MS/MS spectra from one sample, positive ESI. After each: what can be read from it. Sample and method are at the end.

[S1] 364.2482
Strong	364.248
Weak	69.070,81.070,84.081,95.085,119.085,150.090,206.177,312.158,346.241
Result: Ion formula probably C21H34NO4+. Estimated probability 0.76. It comes off at 233 s.
Peak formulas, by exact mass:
m/z 364.248 C21H34NO4+ (precursor)
m/z 150.090 C9H12NO+
m/z 119.085 C9H11+
m/z 95.085 C7H11+
m/z 84.081 C5H10N+
m/z 81.070 C6H9+
m/z 69.070 C5H9+
Possible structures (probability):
Cardiopetalidine, CCN1CC2(C)CCC(O)C34C5CC6CCC(O)(C5C6O)C(O)(CC23)C14 as [M+H]+: 0.13
Olympicin A, CCC(C)C(=O)c1c(O)cc(O)cc1OCC=C(C)CCC=C(C)C as [M+NH4]+: 0.07
not listed: 0.80

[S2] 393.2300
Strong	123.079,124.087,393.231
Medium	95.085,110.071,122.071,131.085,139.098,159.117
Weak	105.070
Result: Small ions: 159.117 C12H15+, 139.098 C6H11N4+, 131.085 C10H11+, 124.087 C6H10N3+, 122.071 C6H8N3+, 110.071 C5H8N3+, 105.070 C8H9+, 95.085 C7H11+. Commonly read as 110.071 (histidine immonium), though other structures fit. It comes off at 250 s.

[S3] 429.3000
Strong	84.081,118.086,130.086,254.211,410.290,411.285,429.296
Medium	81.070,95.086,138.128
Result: Small ions: 138.128 C9H16N+, 130.086 C6H12NO2+, 118.086 C5H12NO2+, 95.086 C7H11+, 84.081 C5H10N+, 81.070 C6H9+. Commonly read as 84.081 (lysine or pipecolate immonium), though other structures fit. It comes off at 235 s.

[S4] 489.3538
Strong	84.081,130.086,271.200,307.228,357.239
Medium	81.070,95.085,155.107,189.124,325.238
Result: Small ions: 155.107 C9H15O2+, 130.086 C6H12NO2+, 95.085 C7H11+, 84.081 C5H10N+, 81.070 C6H9+. Commonly read as 84.081 (lysine or pipecolate immonium), though other structures fit. It comes off at 244 s.

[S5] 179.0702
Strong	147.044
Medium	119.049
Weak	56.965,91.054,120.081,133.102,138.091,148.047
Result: [M+H]+ of C10H10O3; best candidate, uncertain: Methyl 4-hydroxycinnamate, COC(=O)C=Cc1ccc(O)cc1. Class: Cinnamic acids and derivatives. Estimated probability 0.65. It comes off at 231 s.
Peak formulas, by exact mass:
m/z 147.044 C9H7O2+ (loss of CH4O)
m/z 119.049 C8H7O+ (loss of C2H4O2)
m/z 91.054 C7H7+ (loss of C3H4O3)
Possible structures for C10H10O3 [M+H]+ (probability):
Methyl 4-hydroxycinnamate, COC(=O)C=Cc1ccc(O)cc1: 0.65
methyl (2E)-3-(3-hydroxyphenyl)acrylate, COC(=O)C=Cc1cccc(O)c1: 0.04
not listed: 0.31

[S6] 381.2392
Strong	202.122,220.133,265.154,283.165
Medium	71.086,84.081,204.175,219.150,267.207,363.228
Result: Ranked ion formulas (unconfirmed): C20H33N2O5+ 0.74. If right, neutral C20H32N2O5, [M+H]+. Assuming C20H33N2O5+: assigned ions: 363.228 C20H31N2O4+, 283.165 C14H23N2O4+, 267.207 C15H27N2O2+, 265.154 C14H21N2O3+, 220.133 C13H18NO2+, 219.150 C13H19N2O+, 204.175 C14H22N+, 202.122 C13H16NO+, 84.081 C5H10N+, 71.086 C5H11+. It comes off at 253 s.

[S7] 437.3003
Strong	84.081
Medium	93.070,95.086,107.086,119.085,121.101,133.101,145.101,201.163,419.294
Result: Small ions: 145.101 C11H13+, 133.101 C10H13+, 121.101 C9H13+, 119.085 C9H11+, 107.086 C8H11+, 95.086 C7H11+, 93.070 C7H9+, 84.081 C5H10N+. Commonly read as 84.081 (lysine or pipecolate immonium), though other structures fit. Ranked ion formulas (unconfirmed): C24H41N2O5+ 0.47. It comes off at 229 s.

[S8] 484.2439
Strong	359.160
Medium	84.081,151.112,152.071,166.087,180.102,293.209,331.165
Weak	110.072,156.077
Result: Ion formula probably C26H34N3O6+. Estimated probability 0.55. It comes off at 252 s.
Peak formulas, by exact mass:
m/z 359.160 C19H23N2O5+
m/z 331.165 C18H23N2O4+
m/z 293.209 C16H27N3O2+•
m/z 180.102 C10H14NO2+
m/z 166.087 C9H12NO2+
m/z 156.077 C6H10N3O2+
m/z 152.071 C8H10NO2+
m/z 151.112 C10H15O+
m/z 110.072 C5H8N3+
m/z 84.081 C5H10N+

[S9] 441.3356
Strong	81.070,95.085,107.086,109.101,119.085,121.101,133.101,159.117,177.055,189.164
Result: Small ions: 159.117 C12H15+, 133.101 C10H13+, 121.101 C9H13+, 119.085 C9H11+, 109.101 C8H13+, 107.086 C8H11+, 95.085 C7H11+, 81.070 C6H9+. It comes off at 262 s.

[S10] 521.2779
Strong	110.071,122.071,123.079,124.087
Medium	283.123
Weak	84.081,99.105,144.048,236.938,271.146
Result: Small ions: 124.087 C6H10N3+, 122.071 C6H8N3+, 110.071 C5H8N3+, 84.081 C5H10N+. Commonly read as 110.071 (histidine immonium), though other structures fit. Ranked ion formulas (unconfirmed): C26H41N4O5S+ 0.10. It comes off at 230 s.

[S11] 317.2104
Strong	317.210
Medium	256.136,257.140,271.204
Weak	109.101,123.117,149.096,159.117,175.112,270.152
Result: Ion C20H29O3+, likely [M+H]+ of C20H28O3; structure open. Estimated probability 0.91. It comes off at 254 s.
Peak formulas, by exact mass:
m/z 317.210 C20H29O3+ (precursor)
m/z 175.112 C12H15O+
m/z 159.117 C12H15+
m/z 149.096 C10H13O+
m/z 123.117 C9H15+
m/z 109.101 C8H13+

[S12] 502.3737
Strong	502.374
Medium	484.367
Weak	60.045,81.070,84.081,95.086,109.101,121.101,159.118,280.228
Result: Ion formula probably C27H52NO7+. This scan alone may not settle the call. Estimated probability 0.81. It comes off at 243 s.
Peak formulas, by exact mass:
m/z 502.374 C27H52NO7+ (precursor)
m/z 280.228 C17H30NO2+
m/z 159.118 C12H15+
m/z 121.101 C9H13+
m/z 109.101 C8H13+
m/z 95.086 C7H11+
m/z 84.081 C5H10N+
m/z 81.070 C6H9+
m/z 60.045 C2H6NO+

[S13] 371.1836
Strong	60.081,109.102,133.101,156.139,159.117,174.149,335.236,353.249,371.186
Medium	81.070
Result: Small ions: 174.149 C9H20NO2+, 159.117 C12H15+, 156.139 C9H18NO+, 133.101 C10H13+, 109.102 C8H13+, 81.070 C6H9+, 60.081 C3H10N+. It comes off at 232 s.

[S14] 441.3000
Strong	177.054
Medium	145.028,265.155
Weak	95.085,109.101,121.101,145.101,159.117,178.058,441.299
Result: Ion formula C28H41O4+; adduct and structure open. This scan alone may not settle the call. Estimated probability 0.92. It comes off at 240 s.
Peak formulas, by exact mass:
m/z 441.299 C28H41O4+ (precursor)
m/z 177.054 C10H9O3+
m/z 159.117 C12H15+
m/z 145.101 C11H13+
m/z 145.028 C9H5O2+
m/z 121.101 C9H13+
m/z 109.101 C8H13+
m/z 95.085 C7H11+

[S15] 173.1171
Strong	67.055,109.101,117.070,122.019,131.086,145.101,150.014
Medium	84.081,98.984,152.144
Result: Mass differences fit CH2O2 + H2O to 109.101. Small ions: 109.101 C8H13+, 67.055 C5H7+. It comes off at 229 s.

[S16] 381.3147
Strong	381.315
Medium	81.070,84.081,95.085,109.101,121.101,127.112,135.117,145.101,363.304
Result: Mass differences fit H2O to 363.304. Small ions: 145.101 C11H13+, 135.117 C10H15+, 127.112 C8H15O+, 121.101 C9H13+, 109.101 C8H13+, 95.085 C7H11+, 84.081 C5H10N+, 81.070 C6H9+. Commonly read as 84.081 (lysine or pipecolate immonium), though other structures fit. It comes off at 262 s.

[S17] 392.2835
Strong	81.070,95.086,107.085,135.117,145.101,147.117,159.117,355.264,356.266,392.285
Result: Small ions: 159.117 C12H15+, 147.117 C11H15+, 145.101 C11H13+, 135.117 C10H15+, 107.085 C8H11+, 95.086 C7H11+, 81.070 C6H9+. It comes off at 258 s.

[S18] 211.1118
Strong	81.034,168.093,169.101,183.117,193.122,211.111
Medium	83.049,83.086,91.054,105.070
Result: Mass differences fit CO to 183.117, C2H2O to 169.101. Small ions: 169.101 C13H13+, 105.070 C8H9+, 91.054 C7H7+, 81.034 C5H5O+. Commonly read as 91.054 (benzyl or tropylium), though other structures fit. It comes off at 231 s.

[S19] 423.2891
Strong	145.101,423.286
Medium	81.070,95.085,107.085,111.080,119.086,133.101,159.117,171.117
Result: Small ions: 171.117 C13H15+, 159.117 C12H15+, 145.101 C11H13+, 133.101 C10H13+, 119.086 C9H11+, 111.080 C7H11O+, 107.085 C8H11+, 95.085 C7H11+, 81.070 C6H9+. It comes off at 241 s.

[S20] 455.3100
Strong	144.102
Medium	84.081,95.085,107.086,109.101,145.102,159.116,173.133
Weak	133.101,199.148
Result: Small ions: 173.133 C13H17+, 159.116 C12H15+, 144.102 C7H14NO2+, 133.101 C10H13+, 109.101 C8H13+, 107.086 C8H11+, 95.085 C7H11+, 84.081 C5H10N+. Commonly read as 84.081 (lysine or pipecolate immonium), though other structures fit. Ranked ion formulas (unconfirmed): C24H43N2O6+ 0.17. It comes off at 251 s.

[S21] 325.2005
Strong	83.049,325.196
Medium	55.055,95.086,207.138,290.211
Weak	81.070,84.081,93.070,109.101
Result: Ion formula probably C18H29O5+. Estimated probability 0.74. It comes off at 242 s.
Peak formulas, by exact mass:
m/z 207.138 C13H19O2+
m/z 109.101 C8H13+
m/z 95.086 C7H11+
m/z 93.070 C7H9+
m/z 83.049 C5H7O+
m/z 81.070 C6H9+
m/z 55.055 C4H7+

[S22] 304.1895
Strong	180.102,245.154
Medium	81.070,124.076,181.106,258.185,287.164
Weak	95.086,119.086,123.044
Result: Mass differences fit NH3 to 287.164, CH2O2 to 258.185. Ranked ion formulas (unconfirmed): C18H26NO3+ 0.89. Assuming C18H26NO3+: fragment formulas: 287.164 C18H23O3+, 258.185 C17H24NO+, 245.154 C16H21O2+, 180.102 C10H14NO2+, 124.076 C7H10NO+, 123.044 C7H7O2+, 119.086 C9H11+, 95.086 C7H11+, 81.070 C6H9+. It comes off at 254 s.

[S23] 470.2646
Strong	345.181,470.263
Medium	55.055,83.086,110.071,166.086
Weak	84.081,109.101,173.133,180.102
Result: Small ions: 173.133 C13H17+, 166.086 C9H12NO2+, 110.071 C5H8N3+, 109.101 C8H13+, 84.081 C5H10N+, 83.086 C6H11+, 55.055 C4H7+. Ranked ion formulas (unconfirmed): C26H36N3O5+ 0.47. It comes off at 234 s.

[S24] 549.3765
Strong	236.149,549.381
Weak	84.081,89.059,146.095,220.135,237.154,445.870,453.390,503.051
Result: Small ions: 89.059 C4H9O2+, 84.081 C5H10N+. It comes off at 240 s.

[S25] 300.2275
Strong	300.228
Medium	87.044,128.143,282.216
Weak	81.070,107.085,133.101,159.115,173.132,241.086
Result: Small ions: 128.143 C8H18N+, 107.085 C8H11+, 87.044 C4H7O2+, 81.070 C6H9+. It comes off at 246 s.

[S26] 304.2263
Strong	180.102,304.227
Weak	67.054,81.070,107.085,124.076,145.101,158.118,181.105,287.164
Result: Ion formula probably C19H30NO2+. Another ion of the same compound would help confirm this. Estimated probability 0.60. It comes off at 232 s.
Peak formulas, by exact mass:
m/z 304.227 C19H30NO2+ (precursor)
m/z 180.102 C10H14NO2+
m/z 158.118 C8H16NO2+
m/z 145.101 C11H13+
m/z 124.076 C7H10NO+
m/z 107.085 C8H11+
m/z 81.070 C6H9+
m/z 67.054 C5H7+

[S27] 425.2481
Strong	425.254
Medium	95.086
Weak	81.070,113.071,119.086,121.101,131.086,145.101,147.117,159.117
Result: Small ions: 159.117 C12H15+, 147.117 C11H15+, 145.101 C11H13+, 131.086 C10H11+, 121.101 C9H13+, 119.086 C9H11+, 113.071 C5H9N2O+, 95.086 C7H11+, 81.070 C6H9+. Ranked ion formulas (unconfirmed): C18H37N2O9+ 0.21. It comes off at 247 s.

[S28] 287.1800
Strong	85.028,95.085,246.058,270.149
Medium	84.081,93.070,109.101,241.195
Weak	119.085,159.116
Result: Small ions: 109.101 C8H13+, 95.085 C7H11+, 93.070 C7H9+, 85.028 C4H5O2+, 84.081 C5H10N+. Commonly read as 84.081 (lysine or pipecolate immonium), though other structures fit. It comes off at 234 s.

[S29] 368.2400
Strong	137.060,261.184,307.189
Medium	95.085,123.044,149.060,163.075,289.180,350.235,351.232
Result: Small ions: 137.060 C8H9O2+, 123.044 C7H7O2+, 95.085 C7H11+. It comes off at 245 s.

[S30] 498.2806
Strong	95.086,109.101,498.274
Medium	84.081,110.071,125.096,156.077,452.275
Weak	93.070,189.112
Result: Mass differences fit CH2O2 to 452.275. Ranked ion formulas (unconfirmed): C24H40N3O8+ 0.79. If right, neutral C24H39N3O8, [M+H]+. Assuming C24H40N3O8+: assigned ions: 452.275 C23H38N3O6+, 189.112 C9H17O4+, 156.077 C6H10N3O2+, 125.096 C8H13O+, 110.071 C5H8N3+, 109.101 C8H13+, 95.086 C7H11+, 93.070 C7H9+, 84.081 C5H10N+. It comes off at 233 s.

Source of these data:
Species: Mus musculus
Mass spectrometer: Q Exactive
Treatment: BBS (control)
Method: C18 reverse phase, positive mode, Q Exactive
Latitude and longitude as deposited: 42.06 N, 87.67 W
Sleep: ad libitum
Strain: C57BL/6N
Time: surgery
Material: stool
Extract: methanol-water (1:1)
Study: ONR Primary - Stool
